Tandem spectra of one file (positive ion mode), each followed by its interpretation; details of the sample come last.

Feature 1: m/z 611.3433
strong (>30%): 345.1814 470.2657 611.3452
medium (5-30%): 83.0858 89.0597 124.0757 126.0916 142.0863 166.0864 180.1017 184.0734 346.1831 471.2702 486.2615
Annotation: Likely formula C33H46N4O7 ([M+H]+, ion C33H47N4O7+). Likely class: Tetrapyrroles and derivatives. Confidence 0.85. Retention 207 s.
Annotated peaks: 83.0858 = C6H11+; 124.0757 = C7H10NO+; 126.0916 = C7H12NO+; 142.0863 = C7H12NO2+; 166.0864 = C9H12NO2+; 180.1017 = C10H14NO2+; 184.0734 = C9H12O4+•; 345.1814 = C19H25N2O4+; 470.2657 = C26H36N3O5+; 486.2615 = C26H36N3O6+; 611.3452 = C33H47N4O7+ precursor
Possible structures for C33H46N4O7 [M+H]+ (probability): CCC1C(C=C2NC(Cc3[nH]c(CC4NC(=O)C(C(C)O)=C4C)c(C)c3CCC(=O)O)=C(CCC(=O)O)C2C)NC(=O)C1C (9%); CCC1C(CC2=NC(Cc3[nH]c(CC4NC(=O)C(CCO)=C4C)c(C)c3CCC(=O)O)C(CCC(=O)O)=C2C)NC(=O)C1C (in silico) (7%); CCC1=C(C)C(Cc2[nH]c(Cc3[nH]c(CC4NC(=O)C(C)C4CCO)c(C)c3CCC(=O)O)c(CCC(=O)O)c2C)NC1=O (in silico) (4%); something else (80%)

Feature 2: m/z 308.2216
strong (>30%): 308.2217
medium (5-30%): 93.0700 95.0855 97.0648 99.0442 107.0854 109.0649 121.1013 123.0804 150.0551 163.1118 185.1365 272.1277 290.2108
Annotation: Tentative composition C18H30NO3+. Confidence 0.85. Retention 208 s.
Annotated peaks: 93.0700 = C7H9+; 95.0855 = C7H11+; 97.0648 = C6H9O+; 99.0442 = C5H7O2+; 107.0854 = C8H11+; 109.0649 = C7H9O+; 123.0804 = C8H11O+; 150.0551 = C8H8NO2+; 163.1118 = C11H15O+; 290.2108 = C18H28NO2+ (loss of H2O); 308.2217 = C18H30NO3+ precursor

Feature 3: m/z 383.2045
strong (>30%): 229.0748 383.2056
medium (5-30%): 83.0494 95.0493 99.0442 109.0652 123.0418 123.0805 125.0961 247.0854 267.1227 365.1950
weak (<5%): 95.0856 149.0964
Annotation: Tentative composition C18H32NaO7+. The call may need more than this one scan. Retention 209 s.

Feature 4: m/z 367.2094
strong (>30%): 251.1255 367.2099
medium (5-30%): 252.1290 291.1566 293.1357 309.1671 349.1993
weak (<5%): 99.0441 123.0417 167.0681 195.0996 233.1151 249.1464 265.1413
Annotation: Likely formula C18H32O6 ([M+Na]+, ion C18H32NaO6+). Confidence 0.88. Retention 210 s.
Annotated peaks: 167.0681 = C7H12NaO3+; 233.1151 = C12H18NaO3+; 251.1255 = C12H20NaO4+; 265.1413 = C13H22NaO4+; 291.1566 = C15H24NaO4+ (loss of C3H8O2); 293.1357 = C14H22NaO5+ (loss of C4H10O); 309.1671 = C15H26NaO5+ (loss of C3H6O); 349.1993 = C18H30NaO5+ (loss of H2O); 367.2099 = C18H32NaO6+ precursor

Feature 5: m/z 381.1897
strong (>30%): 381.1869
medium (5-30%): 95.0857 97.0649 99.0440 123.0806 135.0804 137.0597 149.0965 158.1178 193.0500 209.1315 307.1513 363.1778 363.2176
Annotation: Low-mass fragments fit 158.1178 C8H16NO2+, 149.0965 C10H13O+, 135.0804 C9H11O+, 123.0806 C8H11O+, 99.0440 C5H7O2+, 97.0649 C6H9O+, 95.0857 C7H11+. Retention 210 s.

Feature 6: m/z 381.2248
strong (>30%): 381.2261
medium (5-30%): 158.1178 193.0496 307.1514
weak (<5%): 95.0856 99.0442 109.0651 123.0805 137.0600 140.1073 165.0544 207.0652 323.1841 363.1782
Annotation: Low-mass fragments fit 158.1178 C8H16NO2+, 140.1073 C8H14NO+, 123.0805 C8H11O+, 109.0651 C7H9O+, 99.0442 C5H7O2+, 95.0856 C7H11+. Retention 211 s.

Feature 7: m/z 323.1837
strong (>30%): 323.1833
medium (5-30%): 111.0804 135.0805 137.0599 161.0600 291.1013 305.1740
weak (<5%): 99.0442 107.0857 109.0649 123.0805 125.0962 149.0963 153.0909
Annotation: Losses from the precursor: H2O to 305.1740. Low-mass fragments fit 149.0963 C10H13O+, 135.0805 C9H11O+, 123.0805 C8H11O+, 111.0804 C7H11O+, 109.0649 C7H9O+, 107.0857 C8H11+, 99.0442 C5H7O2+. Retention 214 s.

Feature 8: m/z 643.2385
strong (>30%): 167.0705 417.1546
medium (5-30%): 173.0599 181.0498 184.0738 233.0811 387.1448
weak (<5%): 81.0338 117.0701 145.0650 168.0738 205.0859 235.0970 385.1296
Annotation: Likely formula C33H38O13 ([M+H]+, ion C33H39O13+). Likely class: Furanoid lignans. Confidence 0.81. Retention 215 s.
Annotated peaks: 145.0650 = C10H9O+; 167.0705 = C9H11O3+; 173.0599 = C11H9O2+; 181.0498 = C9H9O4+; 205.0859 = C12H13O3+; 233.0811 = C13H13O4+; 235.0970 = C13H15O4+; 387.1448 = C21H23O7+; 417.1546 = C22H25O8+

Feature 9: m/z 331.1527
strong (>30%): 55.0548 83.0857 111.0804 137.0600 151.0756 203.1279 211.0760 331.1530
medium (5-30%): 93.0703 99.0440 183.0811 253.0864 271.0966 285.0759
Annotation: Likely formula C19H22O5 ([M+H]+, ion C19H23O5+). Confidence 0.73. Retention 215 s.
Annotated peaks: 55.0548 = C4H7+; 83.0857 = C6H11+; 93.0703 = C7H9+; 99.0440 = C5H7O2+; 111.0804 = C7H11O+; 137.0600 = C8H9O2+; 151.0756 = C9H11O2+; 183.0811 = C13H11O+; 211.0760 = C14H11O2+; 253.0864 = C16H13O3+ (loss of C3H10O2); 271.0966 = C16H15O4+ (loss of C3H8O); 331.1530 = C19H23O5+ precursor

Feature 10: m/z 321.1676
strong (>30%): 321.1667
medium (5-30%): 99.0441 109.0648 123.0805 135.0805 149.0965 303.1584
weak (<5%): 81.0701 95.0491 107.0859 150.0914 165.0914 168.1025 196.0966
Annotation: Losses from the precursor: H2O to 303.1584. Low-mass fragments fit 168.1025 C9H14NO2+, 165.0914 C10H13O2+, 150.0914 C9H12NO+, 149.0965 C10H13O+, 135.0805 C9H11O+, 123.0805 C8H11O+, 109.0648 C7H9O+, 107.0859 C8H11+, 99.0441 C5H7O2+, 95.0491 C6H7O+, 81.0701 C6H9+. Retention 216 s.

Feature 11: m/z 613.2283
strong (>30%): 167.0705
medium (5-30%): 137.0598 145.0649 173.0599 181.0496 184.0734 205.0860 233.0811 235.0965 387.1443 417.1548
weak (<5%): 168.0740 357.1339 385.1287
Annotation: Tentative composition C32H37O12+. Likely class: Furanoid lignans. Confidence 0.82. Retention 217 s.
Annotated peaks: 137.0598 = C8H9O2+; 145.0649 = C10H9O+; 167.0705 = C9H11O3+; 173.0599 = C11H9O2+; 181.0496 = C9H9O4+; 205.0860 = C12H13O3+; 233.0811 = C13H13O4+; 235.0965 = C13H15O4+; 385.1287 = C21H21O7+; 387.1443 = C21H23O7+; 417.1548 = C22H25O8+

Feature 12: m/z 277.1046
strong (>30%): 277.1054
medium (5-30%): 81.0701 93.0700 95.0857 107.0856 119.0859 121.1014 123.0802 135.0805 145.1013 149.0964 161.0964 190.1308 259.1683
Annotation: Likely formula C13H18O5 ([M+Na]+, ion C13H18NaO5+). Confidence 0.90. Retention 218 s.
Annotated peaks: 81.0701 = C6H9+; 93.0700 = C7H9+; 95.0857 = C7H11+; 107.0856 = C8H11+; 119.0859 = C9H11+; 123.0802 = C8H11O+; 135.0805 = C9H11O+; 145.1013 = C11H13+; 149.0964 = C10H13O+; 161.0964 = C11H13O+; 277.1054 = C13H18NaO5+ precursor

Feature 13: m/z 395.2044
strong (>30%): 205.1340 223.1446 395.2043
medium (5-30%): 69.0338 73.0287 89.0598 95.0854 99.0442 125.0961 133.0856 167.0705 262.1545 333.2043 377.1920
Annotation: Low-mass fragments fit 99.0442 C5H7O2+, 95.0854 C7H11+, 89.0598 C4H9O2+, 73.0287 C3H5O2+, 69.0338 C4H5O+. Possible markers: 89.0598 (polyethylene glycol unit). Retention 220 s.

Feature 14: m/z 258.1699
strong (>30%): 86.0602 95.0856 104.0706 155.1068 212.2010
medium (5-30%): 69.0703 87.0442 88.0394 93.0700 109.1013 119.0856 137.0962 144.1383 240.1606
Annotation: Likely formula C13H23NO4 ([M+H]+, ion C13H24NO4+). Confidence 0.86. Retention 220 s.
Annotated peaks: 69.0703 = C5H9+; 86.0602 = C4H8NO+; 87.0442 = C4H7O2+; 88.0394 = C3H6NO2+; 93.0700 = C7H9+; 95.0856 = C7H11+; 104.0706 = C4H10NO2+; 109.1013 = C8H13+; 119.0856 = C9H11+; 137.0962 = C9H13O+; 144.1383 = C8H18NO+; 155.1068 = C9H15O2+; 240.1606 = C13H22NO3+ (loss of H2O)

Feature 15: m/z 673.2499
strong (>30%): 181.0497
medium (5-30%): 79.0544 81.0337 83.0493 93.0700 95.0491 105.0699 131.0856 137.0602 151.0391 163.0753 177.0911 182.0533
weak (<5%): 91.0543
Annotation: Tentative composition C34H41O14+. Confidence 0.51. Retention 221 s.
Annotated peaks: 79.0544 = C6H7+; 81.0337 = C5H5O+; 83.0493 = C5H7O+; 91.0543 = C7H7+; 93.0700 = C7H9+; 95.0491 = C6H7O+; 105.0699 = C8H9+; 131.0856 = C10H11+; 137.0602 = C8H9O2+; 151.0391 = C8H7O3+; 163.0753 = C10H11O2+; 177.0911 = C11H13O2+; 181.0497 = C9H9O4+

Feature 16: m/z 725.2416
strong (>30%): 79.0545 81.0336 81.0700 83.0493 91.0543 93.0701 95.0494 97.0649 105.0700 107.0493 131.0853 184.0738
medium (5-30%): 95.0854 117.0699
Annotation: Low-mass fragments fit 131.0853 C10H11+, 117.0699 C9H9+, 107.0493 C7H7O+, 105.0700 C8H9+, 97.0649 C6H9O+, 95.0854 C7H11+, 95.0494 C6H7O+, 93.0701 C7H9+, 91.0543 C7H7+, 83.0493 C5H7O+, 81.0700 C6H9+, 81.0336 C5H5O+, 79.0545 C6H7+. Possible markers: 91.0543 (benzyl or tropylium). Ranked ion formulas (unconfirmed): C35H42NaO15+ (100% of fragment height); C37H41O15+ (100% of fragment height). Retention 221 s.

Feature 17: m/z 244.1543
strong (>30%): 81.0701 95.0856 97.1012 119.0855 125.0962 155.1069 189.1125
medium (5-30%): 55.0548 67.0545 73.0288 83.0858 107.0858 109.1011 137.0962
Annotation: Likely formula C12H18O4 ([M+NH4]+, ion C12H22NO4+). Confidence 0.90. Retention 222 s.
Annotated peaks: 55.0548 = C4H7+; 67.0545 = C5H7+; 73.0288 = C3H5O2+; 81.0701 = C6H9+; 83.0858 = C6H11+; 95.0856 = C7H11+; 97.1012 = C7H13+; 107.0858 = C8H11+; 109.1011 = C8H13+; 119.0855 = C9H11+; 137.0962 = C9H13O+; 155.1069 = C9H15O2+ (loss of C3H7NO2); 189.1125 = C9H17O4+ (loss of C3H5N)

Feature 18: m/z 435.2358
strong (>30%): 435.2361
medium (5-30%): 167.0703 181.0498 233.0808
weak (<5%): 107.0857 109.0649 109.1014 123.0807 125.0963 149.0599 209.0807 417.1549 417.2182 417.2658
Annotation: Tentative composition C22H36NaO7+. Confidence 0.56. Retention 222 s.
Annotated peaks: 107.0857 = C8H11+; 109.0649 = C7H9O+; 109.1014 = C8H13+; 123.0807 = C8H11O+; 149.0599 = C9H9O2+; 167.0703 = C9H11O3+; 181.0498 = C9H9O4+; 209.0807 = C11H13O4+; 233.0808 = C13H13O4+; 435.2361 = C22H36NaO7+ precursor

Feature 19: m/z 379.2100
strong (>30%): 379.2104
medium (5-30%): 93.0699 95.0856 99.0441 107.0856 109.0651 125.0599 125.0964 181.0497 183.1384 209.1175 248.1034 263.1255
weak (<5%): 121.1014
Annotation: Low-mass fragments fit 125.0599 C7H9O2+, 109.0651 C7H9O+, 107.0856 C8H11+, 99.0441 C5H7O2+, 95.0856 C7H11+, 93.0699 C7H9+. Retention 222 s.

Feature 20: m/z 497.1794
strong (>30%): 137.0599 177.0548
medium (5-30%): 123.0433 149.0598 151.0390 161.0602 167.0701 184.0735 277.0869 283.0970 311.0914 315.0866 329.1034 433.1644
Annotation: Likely formula C27H28O9 ([M+H]+, ion C27H29O9+). Confidence 0.86. Retention 222 s.
Annotated peaks: 123.0433 = C7H7O2+; 137.0599 = C8H9O2+; 149.0598 = C9H9O2+; 151.0390 = C8H7O3+; 161.0602 = C10H9O2+; 167.0701 = C9H11O3+; 177.0548 = C10H9O3+; 184.0735 = C9H12O4+•; 277.0869 = C18H13O3+; 283.0970 = C17H15O4+; 311.0914 = C18H15O5+; 315.0866 = C17H15O6+; 329.1034 = C18H17O6+; 433.1644 = C26H25O6+ (loss of CH2O2 + H2O)

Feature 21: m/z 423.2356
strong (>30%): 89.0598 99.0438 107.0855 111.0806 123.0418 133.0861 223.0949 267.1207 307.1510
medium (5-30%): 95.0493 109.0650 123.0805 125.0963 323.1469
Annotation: Low-mass fragments fit 123.0805 C8H11O+, 111.0806 C7H11O+, 109.0650 C7H9O+, 107.0855 C8H11+, 95.0493 C6H7O+, 89.0598 C4H9O2+. Possible markers: 89.0598 (polyethylene glycol unit). Retention 223 s.

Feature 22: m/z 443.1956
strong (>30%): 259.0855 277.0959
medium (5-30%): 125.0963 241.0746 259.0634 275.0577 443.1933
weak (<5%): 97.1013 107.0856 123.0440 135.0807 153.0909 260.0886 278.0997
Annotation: Ranked ion formulas (unconfirmed): C19H31N4O6S+ (100% of fragment height). Retention 223 s.

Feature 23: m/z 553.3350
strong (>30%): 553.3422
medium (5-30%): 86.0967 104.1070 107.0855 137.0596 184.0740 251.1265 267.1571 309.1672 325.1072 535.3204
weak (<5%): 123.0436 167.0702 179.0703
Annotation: Low-mass fragments fit 107.0855 C8H11+, 104.1070 C5H14NO+, 86.0967 C5H12N+. Possible markers: 104.1070 (choline). Retention 223 s.

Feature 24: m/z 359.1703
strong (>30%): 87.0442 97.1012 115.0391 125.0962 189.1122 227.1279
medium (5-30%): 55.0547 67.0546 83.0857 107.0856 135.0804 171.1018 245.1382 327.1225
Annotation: Tentative composition C17H27O8+. Retention 224 s.
Annotated peaks: 55.0547 = C4H7+; 67.0546 = C5H7+; 83.0857 = C6H11+; 87.0442 = C4H7O2+; 97.1012 = C7H13+; 107.0856 = C8H11+; 115.0391 = C5H7O3+; 135.0804 = C9H11O+; 171.1018 = C9H15O3+; 189.1122 = C9H17O4+; 227.1279 = C12H19O4+; 245.1382 = C12H21O5+

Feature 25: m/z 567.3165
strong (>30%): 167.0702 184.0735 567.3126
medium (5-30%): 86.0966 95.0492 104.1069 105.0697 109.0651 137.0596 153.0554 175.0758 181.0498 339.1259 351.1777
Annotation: Low-mass fragments fit 153.0554 C8H9O3+, 109.0651 C7H9O+, 105.0697 C8H9+, 104.1069 C5H14NO+, 95.0492 C6H7O+, 86.0966 C5H12N+. Possible markers: 104.1069 (choline). Retention 225 s.

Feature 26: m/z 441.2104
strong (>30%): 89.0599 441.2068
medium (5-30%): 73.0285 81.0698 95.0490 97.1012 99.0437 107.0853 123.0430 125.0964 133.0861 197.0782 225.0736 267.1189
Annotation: Low-mass fragments fit 107.0853 C8H11+, 97.1012 C7H13+, 95.0490 C6H7O+, 89.0599 C4H9O2+, 81.0698 C6H9+, 73.0285 C3H5O2+. Possible markers: 89.0599 (polyethylene glycol unit). Retention 225 s.

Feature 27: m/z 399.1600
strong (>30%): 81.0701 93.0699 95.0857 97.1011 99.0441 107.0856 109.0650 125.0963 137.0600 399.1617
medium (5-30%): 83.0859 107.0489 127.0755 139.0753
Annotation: Low-mass fragments fit 127.0755 C7H11O2+, 109.0650 C7H9O+, 107.0856 C8H11+, 99.0441 C5H7O2+, 97.1011 C7H13+, 95.0857 C7H11+, 93.0699 C7H9+, 83.0859 C6H11+, 81.0701 C6H9+. Ranked ion formulas (unconfirmed): C14H27N2O11+ (100% of fragment height); C26H23O4+ (96% of fragment height). Retention 226 s.

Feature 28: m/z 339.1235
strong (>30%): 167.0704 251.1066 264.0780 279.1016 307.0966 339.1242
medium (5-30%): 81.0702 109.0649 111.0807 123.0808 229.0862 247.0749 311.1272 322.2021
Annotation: Tentative composition C20H19O5+. May be an in-source fragment. Confidence 0.82. Retention 226 s.
Annotated peaks: 81.0702 = C6H9+; 109.0649 = C7H9O+; 111.0807 = C7H11O+; 123.0808 = C8H11O+; 167.0704 = C9H11O3+; 229.0862 = C14H13O3+; 247.0749 = C17H11O2+ (loss of C3H8O3); 251.1066 = C17H15O2+ (loss of C3H4O3); 264.0780 = C17H12O3+•; 279.1016 = C18H15O3+ (loss of C2H4O2); 307.0966 = C19H15O4+ (loss of CH4O); 311.1272 = C19H19O4+ (loss of CO); 339.1242 = C20H19O5+ precursor

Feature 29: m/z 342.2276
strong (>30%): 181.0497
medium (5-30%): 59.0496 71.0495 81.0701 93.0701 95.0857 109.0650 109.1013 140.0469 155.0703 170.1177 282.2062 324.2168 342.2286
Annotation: Tentative composition C18H32NO5+. Confidence 0.77. Retention 226 s.
Annotated peaks: 59.0496 = C3H7O+; 71.0495 = C4H7O+; 81.0701 = C6H9+; 93.0701 = C7H9+; 95.0857 = C7H11+; 109.0650 = C7H9O+; 109.1013 = C8H13+; 155.0703 = C8H11O3+; 170.1177 = C9H16NO2+; 181.0497 = C9H9O4+; 282.2062 = C16H28NO3+ (loss of C2H4O2); 324.2168 = C18H30NO4+ (loss of H2O); 342.2286 = C18H32NO5+ precursor

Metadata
Organism or sample type: Homo sapiens
Mass spectrometer: Q Exactive
Method: C18 RP-UHPLC Q Exactive positive
Extract: 90% methanol
Material: feces
Swab type: S3
Project: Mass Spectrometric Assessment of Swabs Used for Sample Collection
Keywords: Swab, metabolomics, GNPS, feces
Accession: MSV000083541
